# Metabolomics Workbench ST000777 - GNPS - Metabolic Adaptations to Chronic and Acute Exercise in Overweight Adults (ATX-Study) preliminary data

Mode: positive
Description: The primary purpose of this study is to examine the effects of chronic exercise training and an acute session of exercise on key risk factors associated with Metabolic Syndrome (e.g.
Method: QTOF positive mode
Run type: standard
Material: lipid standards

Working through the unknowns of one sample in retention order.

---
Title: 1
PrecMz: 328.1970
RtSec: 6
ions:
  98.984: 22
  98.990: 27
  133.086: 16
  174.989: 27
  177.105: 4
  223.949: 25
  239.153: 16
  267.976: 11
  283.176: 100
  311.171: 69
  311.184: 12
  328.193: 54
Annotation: Losses from the precursor: NH3 to 311.171, CH3NO to 283.176. Formula candidates: C13H30NO8+, score 0.27. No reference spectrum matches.

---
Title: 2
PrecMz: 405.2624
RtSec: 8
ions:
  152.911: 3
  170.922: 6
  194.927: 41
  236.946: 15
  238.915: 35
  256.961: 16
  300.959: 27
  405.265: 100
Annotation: Best ion formula, uncertain: C22H38NaO5+. This ion alone may not settle the call. Some main peaks are unassigned, so the spectrum may be mixed.

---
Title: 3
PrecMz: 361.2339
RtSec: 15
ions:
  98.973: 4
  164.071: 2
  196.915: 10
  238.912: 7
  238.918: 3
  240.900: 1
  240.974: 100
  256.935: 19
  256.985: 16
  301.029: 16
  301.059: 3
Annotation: Best ion formula, uncertain: C20H34NaO4+. This ion alone may not settle the call. Some main peaks are unassigned, so the spectrum may be mixed.

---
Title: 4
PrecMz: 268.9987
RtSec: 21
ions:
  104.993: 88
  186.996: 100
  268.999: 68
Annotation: Likely salt cluster ion: C6H9O6Na4+.

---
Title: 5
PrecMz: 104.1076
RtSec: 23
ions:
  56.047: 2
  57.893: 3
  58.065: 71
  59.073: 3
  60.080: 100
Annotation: Losses from the precursor: C2H6O to 58.065. By mass alone: 60.080 C3H10N+, 58.065 C3H8N+. Formula candidates: C5H14NO+, score 0.17. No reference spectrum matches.

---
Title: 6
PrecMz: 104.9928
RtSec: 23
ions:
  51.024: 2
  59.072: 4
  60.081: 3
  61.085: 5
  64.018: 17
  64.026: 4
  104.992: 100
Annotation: No formula scored well. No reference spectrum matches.

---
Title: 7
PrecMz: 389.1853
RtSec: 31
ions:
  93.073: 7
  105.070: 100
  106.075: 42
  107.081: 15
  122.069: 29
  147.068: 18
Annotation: By mass alone: 105.070 C8H9+. Formula candidates: C24H25N2O3+, score 0.48. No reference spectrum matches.

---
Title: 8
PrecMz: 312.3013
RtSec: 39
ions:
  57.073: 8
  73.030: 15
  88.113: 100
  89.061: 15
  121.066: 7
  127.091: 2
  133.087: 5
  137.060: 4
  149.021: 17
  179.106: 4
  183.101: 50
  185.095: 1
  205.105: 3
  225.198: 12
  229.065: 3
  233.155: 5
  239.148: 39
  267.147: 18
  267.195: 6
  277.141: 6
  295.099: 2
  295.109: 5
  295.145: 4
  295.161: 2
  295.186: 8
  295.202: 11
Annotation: By mass alone: 89.061 C4H9O2+, 88.113 C5H14N+. No formula scored well. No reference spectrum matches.

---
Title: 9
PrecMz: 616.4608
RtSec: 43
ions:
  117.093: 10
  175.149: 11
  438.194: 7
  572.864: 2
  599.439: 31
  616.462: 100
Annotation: Tentatively PPG (10), CC(O)COC(C)COC(C)COC(C)COC(C)COC(C)COC(C)COC(C)COC(C)COC(C)CO (C30H62O11, [M+NH4]+). Class: Organooxygen compounds. This scan alone may not settle the call.
Peaks:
  m/z 616.462 precursor
  m/z 599.439 C30H63O11+ (NH3 lost)
  m/z 175.149 C13H19+
Ranked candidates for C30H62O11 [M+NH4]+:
  0.63 PPG (10), CC(O)COC(C)COC(C)COC(C)COC(C)COC(C)COC(C)COC(C)COC(C)COC(C)CO
  0.06 CC(O)COC(C)COC(C)COC(C)COC(C)COCC(C)OCC(C)OCC(C)OCC(C)OCC(C)O
  0.31 other

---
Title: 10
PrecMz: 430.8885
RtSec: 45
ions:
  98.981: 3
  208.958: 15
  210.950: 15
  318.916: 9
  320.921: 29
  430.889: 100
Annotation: Likely inorganic or metal-containing ion.

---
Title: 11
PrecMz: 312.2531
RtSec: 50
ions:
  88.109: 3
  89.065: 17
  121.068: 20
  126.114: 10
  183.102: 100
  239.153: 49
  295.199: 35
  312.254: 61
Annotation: [M+NH4]+ of C18H30O3, probably NP-40, CC(C)(C)CC(C)(C)c1ccc(OCCOCCO)cc1.

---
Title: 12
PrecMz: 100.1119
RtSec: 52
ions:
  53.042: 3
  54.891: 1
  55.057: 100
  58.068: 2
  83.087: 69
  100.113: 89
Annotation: Ion formula C6H14N+; adduct and structure open.

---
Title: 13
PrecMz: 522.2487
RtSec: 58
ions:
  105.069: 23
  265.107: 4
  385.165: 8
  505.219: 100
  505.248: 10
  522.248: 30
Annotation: Formula candidates: C30H36NO7+, score 0.37. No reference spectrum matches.

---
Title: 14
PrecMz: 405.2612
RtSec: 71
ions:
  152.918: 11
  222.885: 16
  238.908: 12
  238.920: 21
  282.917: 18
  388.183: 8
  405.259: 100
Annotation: Best ion formula, uncertain: C22H38NaO5+. This ion alone may not settle the call.

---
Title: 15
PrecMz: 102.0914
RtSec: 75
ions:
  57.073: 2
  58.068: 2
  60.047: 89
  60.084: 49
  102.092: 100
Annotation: Best ion formula, uncertain: C5H12NO+.

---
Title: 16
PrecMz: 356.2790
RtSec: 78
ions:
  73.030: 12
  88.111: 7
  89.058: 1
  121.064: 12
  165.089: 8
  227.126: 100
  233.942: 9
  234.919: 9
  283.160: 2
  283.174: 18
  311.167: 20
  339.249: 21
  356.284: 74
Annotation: Formula candidates: C20H38NO4+, score 0.82. Under C20H38NO4+: assigned ions: 227.126 C12H19O4+, 121.064 C8H9O+. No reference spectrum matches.
